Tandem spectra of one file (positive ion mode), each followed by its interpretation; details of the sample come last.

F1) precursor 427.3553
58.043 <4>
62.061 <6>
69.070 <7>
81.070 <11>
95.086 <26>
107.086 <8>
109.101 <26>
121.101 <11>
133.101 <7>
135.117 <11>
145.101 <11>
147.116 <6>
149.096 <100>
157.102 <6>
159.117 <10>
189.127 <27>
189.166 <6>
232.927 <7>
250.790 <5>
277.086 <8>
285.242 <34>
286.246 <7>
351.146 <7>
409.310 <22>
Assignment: Best ion formula, uncertain: C29H47O2+. Eluted at 5.5 min.
Structure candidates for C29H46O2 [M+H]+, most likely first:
Cholesta-3,5-dien-3-ol acetate, CC(=O)OC1=CC2=CCC3C(CCC4(C)C(C(C)CCCC(C)C)CCC34)C2(C)CC1, p=0.10
CC(C)=CCCC(C)=CCCC(C)CCCC1(C)CCc2c(C)c(O)c(C)c(C)c2O1, p=0.08
not listed, p=0.82
Fragment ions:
m/z 69.070 C5H9+
m/z 81.070 C6H9+
m/z 95.086 C7H11+
m/z 107.086 C8H11+
m/z 109.101 C8H13+
m/z 121.101 C9H13+
m/z 133.101 C10H13+
m/z 135.117 C10H15+
m/z 145.101 C11H13+
m/z 149.096 C10H13O+
m/z 159.117 C12H15+
m/z 189.127 C13H17O+

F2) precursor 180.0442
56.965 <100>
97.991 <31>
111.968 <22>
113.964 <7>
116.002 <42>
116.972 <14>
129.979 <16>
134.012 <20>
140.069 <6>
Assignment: Likely calcium adduct ion: CaC6H10N3O+. Eluted at 5.6 min.

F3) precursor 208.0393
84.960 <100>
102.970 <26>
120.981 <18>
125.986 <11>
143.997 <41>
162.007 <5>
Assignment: Likely calcium adduct ion: CaC7H10N3O2+. Eluted at 5.6 min.

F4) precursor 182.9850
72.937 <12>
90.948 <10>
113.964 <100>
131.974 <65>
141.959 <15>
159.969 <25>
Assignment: Likely inorganic or metal-containing ion. Eluted at 5.6 min.

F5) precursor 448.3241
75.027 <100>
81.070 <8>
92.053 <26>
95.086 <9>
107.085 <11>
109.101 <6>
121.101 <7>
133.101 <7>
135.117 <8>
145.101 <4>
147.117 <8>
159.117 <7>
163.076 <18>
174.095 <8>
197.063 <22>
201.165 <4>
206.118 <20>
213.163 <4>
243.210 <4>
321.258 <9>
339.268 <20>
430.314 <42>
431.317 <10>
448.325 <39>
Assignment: Tentatively CSCCNC(=O)CCC(C)C1CCC2C3CCC4CC(O)CCC4(C)C3CC(O)C12C (C27H47NO3S, [M+H-H2O]+). Eluted at 5.6 min.
Structure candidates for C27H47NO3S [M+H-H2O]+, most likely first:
CSCCNC(=O)CCC(C)C1CCC2C3CCC4CC(O)CCC4(C)C3CC(O)C12C, p=0.60
CSCCNC(=O)CCC(C)C1CCC2C3C(O)CC4CC(O)CCC4(C)C3CCC12C, p=0.09
not listed, p=0.31
Fragment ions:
m/z 75.027 C3H7S+
m/z 81.070 C6H9+
m/z 92.053 C3H10NS+
m/z 95.086 C7H11+
m/z 107.085 C8H11+
m/z 109.101 C8H13+
m/z 121.101 C9H13+
m/z 133.101 C10H13+
m/z 135.117 C10H15+
m/z 145.101 C11H13+
m/z 147.117 C11H15+
m/z 159.117 C12H15+
m/z 163.076 C10H11O2+
m/z 174.095 C8H16NOS+
m/z 197.063 C10H13O2S+
m/z 201.165 C15H21+
m/z 206.118 C12H16NO2+
m/z 213.163 C16H21+
m/z 243.210 C18H27+
m/z 321.258 C24H33+
m/z 339.268 C24H35O+
m/z 430.314 C27H44NOS+
m/z 448.325 C27H46NO2S+ precursor

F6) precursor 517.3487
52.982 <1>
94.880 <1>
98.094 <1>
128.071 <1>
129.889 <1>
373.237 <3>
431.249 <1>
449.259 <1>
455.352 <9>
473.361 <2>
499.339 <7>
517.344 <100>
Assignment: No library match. Formula: undetermined. Neutral losses: H2O to 499.339. By mass alone: 128.071 C6H10NO2+. Eluted at 5.6 min.

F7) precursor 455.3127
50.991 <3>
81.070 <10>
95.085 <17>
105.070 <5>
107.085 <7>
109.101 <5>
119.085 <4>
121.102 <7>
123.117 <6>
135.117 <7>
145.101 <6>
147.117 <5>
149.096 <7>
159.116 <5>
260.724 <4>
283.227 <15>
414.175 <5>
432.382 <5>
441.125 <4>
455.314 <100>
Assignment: Best ion formula, uncertain: C27H44NaO4+. Eluted at 5.6 min.
Structure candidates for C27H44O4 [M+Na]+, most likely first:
1alpha,23S,25-trihydroxycholecalciferol, C=C1C(=CC=C2CCCC3(C)C2CCC3C(C)CC(O)CC(C)(C)O)CC(O)CC1O, p=0.08
Calcitetrol, C=C1C(=CC=C2CCCC3(C)C2CCC3C(C)CCC(O)C(C)(C)O)CC(O)CC1O, p=0.06
not listed, p=0.86
Fragment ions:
m/z 81.070 C6H9+
m/z 95.085 C7H11+
m/z 105.070 C8H9+
m/z 107.085 C8H11+
m/z 109.101 C8H13+
m/z 119.085 C9H11+
m/z 121.102 C9H13+
m/z 123.117 C9H15+
m/z 135.117 C10H15+
m/z 145.101 C11H13+
m/z 147.117 C11H15+
m/z 149.096 C10H13O+
m/z 159.116 C12H15+
m/z 283.227 C17H31O3+
m/z 455.314 C27H44NaO4+ precursor

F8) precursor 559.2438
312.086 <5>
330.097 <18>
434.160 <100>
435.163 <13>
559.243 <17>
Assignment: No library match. Candidate ion formulas, none certain: C27H40N2NaO7S+ (score 0.19, explains 100%). Eluted at 5.6 min.

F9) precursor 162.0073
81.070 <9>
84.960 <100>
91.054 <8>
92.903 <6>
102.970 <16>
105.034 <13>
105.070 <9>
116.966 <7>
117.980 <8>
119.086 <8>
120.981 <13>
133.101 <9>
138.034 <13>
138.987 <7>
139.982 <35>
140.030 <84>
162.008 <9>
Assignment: Likely inorganic or metal-containing ion. Eluted at 5.7 min.

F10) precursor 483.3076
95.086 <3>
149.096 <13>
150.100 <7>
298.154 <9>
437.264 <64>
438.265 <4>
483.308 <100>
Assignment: Ion formula C28H44NaO5+; adduct and structure open. Another ion of the same compound would help confirm this. Eluted at 5.7 min.

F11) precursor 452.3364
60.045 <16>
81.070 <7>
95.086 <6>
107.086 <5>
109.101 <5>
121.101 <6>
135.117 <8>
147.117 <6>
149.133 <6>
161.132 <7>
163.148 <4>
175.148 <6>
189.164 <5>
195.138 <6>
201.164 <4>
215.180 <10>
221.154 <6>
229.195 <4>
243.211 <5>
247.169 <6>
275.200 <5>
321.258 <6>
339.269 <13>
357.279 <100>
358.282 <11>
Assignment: Tentatively CC(=O)OC1CCC2(C)C(CCC3C2CC(O)C2(C)C(C(C)CCC(=O)O)CCC32)C1 or a related isomer (C26H42O5, [M+NH4]+). Class: Steroids and steroid derivatives. Eluted at 5.7 min.
Structure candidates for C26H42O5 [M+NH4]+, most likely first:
CC(=O)OC1CC2CC(O)CCC2(C)C2CCC3(C)C(C(C)CCC(=O)O)CCC3C12, p=0.11
CC(=O)OC1CCC2(C)C(CCC3C2CC(O)C2(C)C(C(C)CCC(=O)O)CCC32)C1, p=0.10
CC(=O)OC1CCC2(C)C(C1)CC(O)C1C2CCC2(C)C(C(C)CCC(=O)O)CCC12, p=0.09
CC(=O)OC1CC2C(CCC3CC(O)CCC32C)C2CCC(C(C)CCC(=O)O)C12C, p=0.05
not listed, p=0.65
Fragment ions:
m/z 81.070 C6H9+
m/z 95.086 C7H11+
m/z 107.086 C8H11+
m/z 109.101 C8H13+
m/z 121.101 C9H13+
m/z 135.117 C10H15+
m/z 147.117 C11H15+
m/z 149.133 C11H17+
m/z 161.132 C12H17+
m/z 163.148 C12H19+
m/z 175.148 C13H19+
m/z 189.164 C14H21+
m/z 195.138 C12H19O2+
m/z 201.164 C15H21+
m/z 215.180 C16H23+
m/z 221.154 C14H21O2+
m/z 229.195 C17H25+
m/z 243.211 C18H27+
m/z 247.169 C16H23O2+
m/z 275.200 C18H27O2+
m/z 321.258 C24H33+
m/z 339.269 C24H35O+
m/z 357.279 C24H37O2+

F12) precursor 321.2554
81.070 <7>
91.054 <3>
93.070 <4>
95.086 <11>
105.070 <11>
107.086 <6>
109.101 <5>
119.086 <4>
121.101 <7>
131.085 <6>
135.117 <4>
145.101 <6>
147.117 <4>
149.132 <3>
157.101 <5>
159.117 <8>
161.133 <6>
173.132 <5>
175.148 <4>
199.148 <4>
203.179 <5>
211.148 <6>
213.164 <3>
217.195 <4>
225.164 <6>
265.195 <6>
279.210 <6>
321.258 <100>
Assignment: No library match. Formula: undetermined. By mass alone: 173.132 C13H17+, 161.133 C12H17+, 159.117 C12H15+, 157.101 C12H13+, 149.132 C11H17+, 147.117 C11H15+, 145.101 C11H13+, 135.117 C10H15+, 131.085 C10H11+, 121.101 C9H13+, 119.086 C9H11+, 109.101 C8H13+, 107.086 C8H11+, 105.070 C8H9+, 95.086 C7H11+, 93.070 C7H9+, 91.054 C7H7+, 81.070 C6H9+. Commonly read as 91.054 (benzyl or tropylium), though other structures fit. Eluted at 5.7 min.

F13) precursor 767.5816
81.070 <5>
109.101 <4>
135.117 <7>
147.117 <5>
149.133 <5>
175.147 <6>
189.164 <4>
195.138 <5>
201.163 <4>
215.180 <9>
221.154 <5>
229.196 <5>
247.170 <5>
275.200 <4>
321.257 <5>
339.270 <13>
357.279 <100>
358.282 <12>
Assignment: Tentatively CC(CCC(=O)OC1CCC2(C)C(CCC3C2CC(O)C2(C)C(C(C)CCC(=O)O)CCC32)C1)C1CCC2C3CCC4CC(O)CCC4(C)C3CC(O)C12C or a related isomer (C48H78O7, [M+H]+). Class: Steroids and steroid derivatives. Eluted at 5.7 min.
Fragment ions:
m/z 81.070 C6H9+
m/z 109.101 C8H13+
m/z 135.117 C10H15+
m/z 147.117 C11H15+
m/z 149.133 C11H17+
m/z 175.147 C13H19+
m/z 189.164 C14H21+
m/z 195.138 C12H19O2+
m/z 201.163 C15H21+
m/z 215.180 C16H23+
m/z 221.154 C14H21O2+
m/z 229.196 C17H25+
m/z 247.170 C16H23O2+
m/z 275.200 C18H27O2+
m/z 321.257 C24H33+
m/z 339.270 C24H35O+
m/z 357.279 C24H37O2+

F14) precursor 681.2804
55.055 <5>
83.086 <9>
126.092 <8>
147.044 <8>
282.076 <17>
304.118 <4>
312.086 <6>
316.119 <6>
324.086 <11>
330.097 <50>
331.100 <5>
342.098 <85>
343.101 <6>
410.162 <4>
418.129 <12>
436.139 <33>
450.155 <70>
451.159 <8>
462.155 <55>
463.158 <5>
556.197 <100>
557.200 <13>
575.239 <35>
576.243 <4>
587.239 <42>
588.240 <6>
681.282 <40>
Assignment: Best ion formula, uncertain: C39H41N2O9+. Eluted at 5.8 min.
Fragment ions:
m/z 55.055 C4H7+
m/z 83.086 C6H11+
m/z 126.092 C7H12NO+
m/z 147.044 C9H7O2+
m/z 282.076 C16H12NO4+
m/z 304.118 C16H18NO5+
m/z 312.086 C17H14NO5+
m/z 316.119 C17H18NO5+
m/z 324.086 C18H14NO5+
m/z 330.097 C17H16NO6+
m/z 342.098 C18H16NO6+
m/z 418.129 C24H20NO6+
m/z 436.139 C24H22NO7+
m/z 450.155 C25H24NO7+
m/z 462.155 C26H24NO7+
m/z 556.197 C32H30NO8+
m/z 575.239 C32H35N2O8+
m/z 587.239 C33H35N2O8+
m/z 588.240 C37H34NO6+
m/z 681.282 C39H41N2O9+ precursor

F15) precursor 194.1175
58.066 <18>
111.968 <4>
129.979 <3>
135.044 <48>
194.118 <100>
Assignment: Tentatively (4-carboxyphenyl)methyl-trimethylazanium, C[N+](C)(C)Cc1ccc(C(=O)O)cc1 (C11H16NO2, [M]+). Eluted at 5.8 min.
Structure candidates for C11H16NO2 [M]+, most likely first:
(4-carboxyphenyl)methyl-trimethylazanium, C[N+](C)(C)Cc1ccc(C(=O)O)cc1, p=0.58
(3-carboxyphenyl)methyl-trimethylazanium, C[N+](C)(C)Cc1cccc(C(=O)O)c1, p=0.06
not listed, p=0.36
Fragment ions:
m/z 58.066 C3H8N+
m/z 135.044 C8H7O2+
m/z 194.118 C11H16NO2+ precursor

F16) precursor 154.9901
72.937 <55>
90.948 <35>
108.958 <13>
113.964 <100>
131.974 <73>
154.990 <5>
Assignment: Likely inorganic or metal-containing ion. Eluted at 5.8 min.

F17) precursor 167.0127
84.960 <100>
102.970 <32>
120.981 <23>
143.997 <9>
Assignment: Likely inorganic or metal-containing ion. Eluted at 5.8 min.

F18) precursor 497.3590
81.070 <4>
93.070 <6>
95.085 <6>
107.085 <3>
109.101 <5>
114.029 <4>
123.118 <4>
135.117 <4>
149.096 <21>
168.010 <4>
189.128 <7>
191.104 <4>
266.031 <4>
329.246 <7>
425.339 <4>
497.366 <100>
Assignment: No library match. Candidate ion formulas, none certain: C30H50NaO4+ (score 0.26, explains 89%). By mass alone: 149.096 C10H13O+, 135.117 C10H15+, 123.118 C9H15+, 109.101 C8H13+, 107.085 C8H11+, 95.085 C7H11+, 93.070 C7H9+, 81.070 C6H9+. Eluted at 5.8 min.

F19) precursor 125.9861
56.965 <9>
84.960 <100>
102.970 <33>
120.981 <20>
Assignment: Likely calcium adduct ion: CaC3H4NO2+. Eluted at 5.9 min.

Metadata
Organism: Rattus norvegicus
Acquired on: maXis
Preparation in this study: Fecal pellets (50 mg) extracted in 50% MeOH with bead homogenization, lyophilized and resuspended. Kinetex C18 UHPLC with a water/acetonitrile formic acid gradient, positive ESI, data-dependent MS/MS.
Material: feces
Method: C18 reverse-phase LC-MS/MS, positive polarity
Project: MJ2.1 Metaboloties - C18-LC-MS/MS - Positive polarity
Keywords: MJ2.1 metabolites
MassIVE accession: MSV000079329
